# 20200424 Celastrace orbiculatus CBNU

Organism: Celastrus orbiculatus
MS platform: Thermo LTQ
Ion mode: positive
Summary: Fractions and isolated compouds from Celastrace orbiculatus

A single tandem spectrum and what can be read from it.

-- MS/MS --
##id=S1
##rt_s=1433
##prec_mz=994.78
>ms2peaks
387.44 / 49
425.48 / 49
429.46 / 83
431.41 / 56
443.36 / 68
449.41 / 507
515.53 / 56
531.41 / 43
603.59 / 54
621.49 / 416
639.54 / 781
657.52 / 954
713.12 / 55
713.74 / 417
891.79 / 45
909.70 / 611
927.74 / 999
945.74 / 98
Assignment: Ion formula probably C65H104NO6+. This scan alone may not settle the call.
